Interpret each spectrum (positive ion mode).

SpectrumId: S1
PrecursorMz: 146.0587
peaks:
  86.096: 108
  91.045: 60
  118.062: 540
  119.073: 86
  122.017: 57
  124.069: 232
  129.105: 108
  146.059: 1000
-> Best ion formula, uncertain: C9H8NO+. A better scan would help confirm this. tR 1.9 min.

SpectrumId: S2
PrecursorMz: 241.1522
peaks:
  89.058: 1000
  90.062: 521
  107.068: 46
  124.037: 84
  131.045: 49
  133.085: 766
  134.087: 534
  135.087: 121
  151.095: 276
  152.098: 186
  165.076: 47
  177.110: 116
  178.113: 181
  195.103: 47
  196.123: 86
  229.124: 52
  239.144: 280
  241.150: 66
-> Best ion formula, uncertain: C12H21N2O3+. A better scan would help confirm this. tR 2.0 min.

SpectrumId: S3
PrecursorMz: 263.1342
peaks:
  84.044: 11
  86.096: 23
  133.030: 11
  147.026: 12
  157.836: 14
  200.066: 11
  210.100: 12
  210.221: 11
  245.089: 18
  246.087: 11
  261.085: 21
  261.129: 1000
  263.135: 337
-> Best ion formula, uncertain: C12H20N2NaO3+. This ion alone may not settle the call. tR 2.1 min.

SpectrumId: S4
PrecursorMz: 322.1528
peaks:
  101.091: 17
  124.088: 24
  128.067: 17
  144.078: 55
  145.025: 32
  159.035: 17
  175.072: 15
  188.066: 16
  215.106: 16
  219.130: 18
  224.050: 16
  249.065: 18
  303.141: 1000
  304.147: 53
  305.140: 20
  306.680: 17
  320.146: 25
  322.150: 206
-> Best ion formula, uncertain: C19H20N3O2+. A better scan would help confirm this. tR 2.1 min.

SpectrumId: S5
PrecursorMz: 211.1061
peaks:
  80.048: 13  # C5H6N+
  108.044: 16  # C6H6NO+
  120.079: 56  # C8H10N+
  122.022: 101  # C6H4NO2+
  122.094: 203  # C8H12N+
  123.099: 25
  139.121: 109  # C8H15N2+
  140.034: 15  # C6H6NO3+
  148.074: 28  # C9H10NO+
  150.089: 83  # C9H12NO+
  152.033: 101  # C7H6NO3+
  153.037: 15
  167.116: 185  # C9H15N2O+
  168.120: 15
  175.085: 34  # C10H11N2O+
  193.094: 21  # C10H13N2O2+
  194.080: 100  # C10H12NO3+
  211.106: 1000  # C10H15N2O3+ (precursor)
-> C10H15N2O3+; most likely C10H14N2O3 as [M+H]+. No structure assigned. Estimated probability 0.73. tR 2.2 min.
Candidates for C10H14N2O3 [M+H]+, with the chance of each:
  NCCCCn1c(C=O)ccc1C(=O)O (in silico) 0.17
  not listed 0.83

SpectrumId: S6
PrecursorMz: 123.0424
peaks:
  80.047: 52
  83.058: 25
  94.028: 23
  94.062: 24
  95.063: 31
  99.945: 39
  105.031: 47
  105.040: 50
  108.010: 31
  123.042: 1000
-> Best ion formula, uncertain: C7H7O2+. A better scan would help confirm this. tR 2.2 min.

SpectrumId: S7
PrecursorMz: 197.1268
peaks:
  80.050: 14
  84.081: 99  # C5H10N+
  118.065: 26
  122.025: 59
  123.020: 16
  124.044: 21
  126.053: 14
  130.084: 68  # C6H12NO2+
  133.082: 15
  134.095: 688  # C9H12N+
  135.098: 23
  136.107: 14
  151.121: 34  # C9H15N2+
  152.037: 91
  152.096: 28
  183.066: 14
  184.975: 13
  197.127: 1000  # C10H17N2O2+ (precursor)
-> [M+H]+ of C10H16N2O2; a weak lead is alpha-Amino-1H-pyrrole-1-hexanoic acid, NC(CCCCn1cccc1)C(=O)O or something close to it. Likely class: Carboxylic acids and derivatives. Estimated probability 0.51. tR 2.2 min.
Candidates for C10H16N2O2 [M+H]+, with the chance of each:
  alpha-Amino-1H-pyrrole-1-hexanoic acid, NC(CCCCn1cccc1)C(=O)O 0.39
  not listed 0.61

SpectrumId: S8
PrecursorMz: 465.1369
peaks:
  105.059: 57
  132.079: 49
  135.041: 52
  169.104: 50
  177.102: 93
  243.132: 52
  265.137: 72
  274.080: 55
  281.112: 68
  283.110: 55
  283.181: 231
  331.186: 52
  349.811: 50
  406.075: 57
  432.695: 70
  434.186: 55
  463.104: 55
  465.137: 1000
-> Best ion formula, uncertain: C20H26NaO11+. A better scan would help confirm this. tR 2.2 min.

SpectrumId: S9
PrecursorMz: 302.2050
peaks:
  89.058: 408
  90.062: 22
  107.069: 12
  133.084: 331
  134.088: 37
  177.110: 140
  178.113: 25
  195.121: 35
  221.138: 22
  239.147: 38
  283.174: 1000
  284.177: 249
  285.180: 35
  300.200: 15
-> Likely magnesium adduct ion: MgC16H31O2Na+. Estimated probability 0.53. tR 2.3 min.

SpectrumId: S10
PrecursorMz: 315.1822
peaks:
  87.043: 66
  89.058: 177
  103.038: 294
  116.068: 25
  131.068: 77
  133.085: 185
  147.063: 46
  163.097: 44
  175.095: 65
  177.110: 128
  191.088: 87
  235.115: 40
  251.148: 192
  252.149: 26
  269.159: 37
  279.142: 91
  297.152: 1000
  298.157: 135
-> Likely magnesium adduct ion: MgC15H31O3S+. Estimated probability 0.50. tR 2.3 min.

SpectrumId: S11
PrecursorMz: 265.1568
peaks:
  84.043: 50  # C4H6NO+
  103.051: 35
  119.086: 54  # C9H11+
  119.930: 52
  120.079: 1000  # C8H10N+
  121.084: 124
  130.046: 40
  131.054: 41
  133.050: 31
  134.035: 43
  145.027: 55  # C9H5O2+
  157.132: 30
  177.055: 198
  183.079: 32
  196.062: 30
  219.147: 85  # C13H19N2O+
  229.111: 40
  255.152: 62
-> [M+H]+ of C14H20N2O3; probably Phenylalanylvaline, CC(C)C(NC(=O)C(N)Cc1ccccc1)C(=O)O or a near isomer. Likely class: Carboxylic acids and derivatives. Estimated probability 0.76. tR 2.3 min.
Candidates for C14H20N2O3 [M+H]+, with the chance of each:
  Phenylalanylvaline, CC(C)C(NC(=O)C(N)Cc1ccccc1)C(=O)O 0.47
  not listed 0.53

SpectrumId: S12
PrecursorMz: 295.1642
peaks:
  84.041: 126
  86.092: 197
  87.056: 98  # C3H7N2O+
  116.073: 105
  119.049: 185  # C8H7O+
  133.086: 105
  136.076: 1000  # C8H10NO+
  137.063: 157
  147.044: 148  # C9H7O2+
  151.076: 102  # C9H11O2+
  156.081: 98  # C11H10N+
  174.027: 123
  175.105: 108  # C7H15N2O3+
  231.127: 102
  233.160: 105
  272.013: 120
  288.133: 98
  295.161: 160  # C15H23N2O4+ (precursor)
-> [M+H]+ of C15H22N2O4; a weak lead is H-Tyr-Ile-OH, CCC(C)C(NC(=O)C(N)Cc1ccc(O)cc1)C(=O)O or something close to it. Estimated probability 0.56. tR 2.4 min.

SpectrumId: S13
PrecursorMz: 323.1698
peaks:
  86.094: 202
  87.043: 256  # C4H7O2+
  89.057: 321  # C4H9O2+
  103.038: 1000  # C4H7O3+
  116.069: 138
  119.070: 173  # C5H11O3+
  122.052: 135
  131.069: 356  # C6H11O3+
  133.084: 391  # C6H13O3+
  145.029: 263
  147.061: 446
  161.022: 131  # C9H5O3+
  177.049: 256
  178.082: 212
  191.086: 378
  207.116: 160
  223.979: 141
  235.117: 199  # C10H19O6+
-> Best ion formula, uncertain: C14H27O8+. A better scan would help confirm this. Estimated probability 0.77. tR 2.4 min.

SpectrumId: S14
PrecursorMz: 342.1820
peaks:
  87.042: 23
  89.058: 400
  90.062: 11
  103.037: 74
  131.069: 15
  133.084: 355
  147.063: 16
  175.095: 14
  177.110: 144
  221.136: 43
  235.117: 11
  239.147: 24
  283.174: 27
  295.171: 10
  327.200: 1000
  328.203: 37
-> Likely magnesium adduct ion: MgC18H28N3S+. Estimated probability 0.64. tR 2.5 min.

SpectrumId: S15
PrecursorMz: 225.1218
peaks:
  79.052: 49  # C6H7+
  80.048: 63  # C5H6N+
  86.095: 109  # C5H12N+
  93.069: 51  # C7H9+
  109.104: 39
  122.025: 145
  134.093: 56  # C9H12N+
  136.110: 527  # C9H14N+
  137.116: 91
  152.031: 160  # C7H6NO3+
  153.135: 189  # C9H17N2+
  162.088: 80
  181.136: 224
  182.128: 37
  189.102: 107  # C11H13N2O+
  207.106: 50
  208.107: 41
  225.121: 1000  # C11H17N2O3+ (precursor)
-> C11H17N2O3+; most likely C11H16N2O3 as [M+H]+. No structure assigned. A better scan would help confirm this. Estimated probability 0.89. tR 2.5 min.
Candidates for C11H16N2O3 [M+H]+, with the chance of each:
  NCCCCCn1c(C=O)ccc1C(=O)O (in silico) 0.11
  not listed 0.89

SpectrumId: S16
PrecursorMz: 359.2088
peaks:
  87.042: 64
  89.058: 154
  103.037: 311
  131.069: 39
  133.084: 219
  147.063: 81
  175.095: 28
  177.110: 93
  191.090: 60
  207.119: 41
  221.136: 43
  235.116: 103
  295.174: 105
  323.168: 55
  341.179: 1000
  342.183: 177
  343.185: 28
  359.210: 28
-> Likely magnesium adduct ion: MgC17H35O4S+. Estimated probability 0.81. tR 2.5 min.

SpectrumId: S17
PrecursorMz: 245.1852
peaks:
  86.095: 1000  # C5H12N+
  87.098: 52
  129.098: 10
  131.055: 14
  132.100: 111  # C6H14NO2+
  163.108: 11
  199.157: 12
  199.179: 49  # C11H23N2O+
  202.216: 12
  209.022: 12
  215.977: 11
  221.061: 10
  231.077: 11
  245.184: 438  # C12H25N2O3+ (precursor)
-> [M+H]+ of C12H24N2O3; a weak lead is H-Leu-Ile-OH, CCC(C)C(NC(=O)C(N)CC(C)C)C(=O)O or something close to it. Estimated probability 0.51. tR 2.5 min.
Candidates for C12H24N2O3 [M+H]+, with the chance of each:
  Isoleucylisoleucine, CCC(C)C(N)C(=O)NC(C(=O)O)C(C)CC 0.06
  Leucylleucine, CC(C)CC(N)C(=O)NC(CC(C)C)C(=O)O 0.05
  H-Leu-Ile-OH, CCC(C)C(NC(=O)C(N)CC(C)C)C(=O)O 0.05
  H-Ile-Leu-OH, CCC(C)C(N)C(=O)NC(CC(C)C)C(=O)O 0.04
  not listed 0.80

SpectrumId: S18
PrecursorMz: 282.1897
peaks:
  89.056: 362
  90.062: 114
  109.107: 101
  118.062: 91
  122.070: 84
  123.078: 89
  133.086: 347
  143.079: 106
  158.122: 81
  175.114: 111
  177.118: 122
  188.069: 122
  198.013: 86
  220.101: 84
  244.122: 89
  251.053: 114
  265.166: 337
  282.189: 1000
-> Best ion formula, uncertain: C12H28NO6+. A better scan would help confirm this. tR 2.6 min.

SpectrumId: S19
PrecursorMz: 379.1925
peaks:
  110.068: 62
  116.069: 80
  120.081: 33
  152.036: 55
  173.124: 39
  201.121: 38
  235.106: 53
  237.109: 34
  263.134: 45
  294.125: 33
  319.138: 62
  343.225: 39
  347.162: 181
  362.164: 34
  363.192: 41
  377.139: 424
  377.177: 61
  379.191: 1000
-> Best ion formula, uncertain: C15H32NaO9+. This ion alone may not settle the call. tR 2.6 min.

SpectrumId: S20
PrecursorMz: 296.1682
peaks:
  87.041: 312  # C4H7O2+
  89.057: 123  # C4H9O2+
  103.038: 467  # C4H7O3+
  110.069: 137
  116.014: 351
  122.023: 144
  131.070: 303  # C6H11O3+
  133.084: 139  # C6H13O3+
  152.035: 169
  175.095: 237  # C8H15O4+
  191.088: 180  # C8H15O5+
  223.104: 214
  249.085: 146
  251.146: 380  # C11H23O6+
  279.142: 881  # C12H23O7+
  280.135: 173  # C11H22NO7+
  281.151: 128
  296.168: 1000  # C12H26NO7+ (precursor)
-> Best ion formula, uncertain: C12H26NO7+. A better scan would help confirm this. Estimated probability 0.81. tR 2.6 min.

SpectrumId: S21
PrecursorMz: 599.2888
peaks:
  87.039: 21
  129.101: 18
  133.085: 32  # C6H13O3+
  187.107: 19
  229.154: 15
  415.255: 15
  416.230: 15
  437.234: 250
  438.236: 30
  512.311: 16
  529.912: 19
  581.184: 24
  581.267: 22  # C24H46NaO14+
  596.295: 15
  597.215: 30
  597.311: 17
  597.350: 17
  599.289: 1000  # C24H48NaO15+ (precursor)
-> C24H48NaO15+; most likely C24H48O15 as [M+Na]+. No structure assigned. This ion alone may not settle the call. Estimated probability 0.81. tR 2.6 min.

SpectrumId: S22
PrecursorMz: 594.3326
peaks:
  86.063: 64
  89.059: 273  # C4H9O2+
  120.085: 66
  130.097: 62
  133.085: 415  # C6H13O3+
  177.113: 251
  178.114: 62
  221.135: 74  # C10H21O5+
  301.118: 65  # C21H17O2+
  324.081: 72
  415.250: 1000  # C18H39O10+
  416.255: 212
  430.158: 62
  437.242: 198
  481.255: 97  # C22H41O11+
  591.283: 87
  592.269: 77
  594.330: 575  # C24H52NO15+ (precursor)
-> Best ion formula, uncertain: C24H52NO15+. Likely class: Organooxygen compounds. A better scan would help confirm this. Estimated probability 0.89. tR 2.6 min.

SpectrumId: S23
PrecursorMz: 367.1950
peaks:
  87.046: 110
  89.058: 1000  # C4H9O2+
  103.039: 218  # C4H7O3+
  116.067: 119
  133.084: 617  # C6H13O3+
  147.063: 142  # C6H11O4+
  157.135: 86
  158.081: 97
  177.110: 155  # C8H17O4+
  186.124: 68
  191.087: 71
  206.092: 68
  221.139: 94
  223.125: 67
  234.055: 63
  295.171: 71  # C13H27O7+
  312.761: 75
  347.119: 65
-> C16H31O9+; most likely C16H30O9 as [M+H]+. No structure assigned. A better scan would help confirm this. Estimated probability 0.76. tR 2.6 min.

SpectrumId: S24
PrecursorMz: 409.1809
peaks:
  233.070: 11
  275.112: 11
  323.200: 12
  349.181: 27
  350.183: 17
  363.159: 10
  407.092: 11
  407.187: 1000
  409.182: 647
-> Ion formula C16H34KO9+; adduct and structure open. This ion alone may not settle the call. Some main peaks are unassigned, so the spectrum may be mixed. tR 2.6 min.

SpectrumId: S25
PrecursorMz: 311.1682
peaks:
  89.058: 1000  # C4H9O2+
  90.061: 121
  95.050: 66  # C6H7O+
  133.084: 801  # C6H13O3+
  134.089: 87
  177.056: 95
  177.109: 427  # C8H17O4+
  178.055: 115
  181.032: 74  # C5H9O7+
  205.094: 99
  206.123: 81
  239.149: 153  # C10H23O6+
  251.084: 85
  251.130: 60
  269.064: 72
  283.174: 642  # C12H27O7+
  284.096: 66
  284.178: 121
-> Tentatively COC(=O)COCCOCCOCCOCCOCCO (C13H26O8, [M+H]+). A better scan would help confirm this. Estimated probability 0.53. tR 2.6 min.
Candidates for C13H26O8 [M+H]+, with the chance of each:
  COC(=O)COCCOCCOCCOCCOCCO 0.53
  not listed 0.47

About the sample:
Organism: Homo sapiens
Instrument: maXis impact HD
Method: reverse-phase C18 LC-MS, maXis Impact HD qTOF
Material: stool (fecal swab)
Extract: 90% ethanol-water
Study: American Gut Phase 1 - Metabolomics
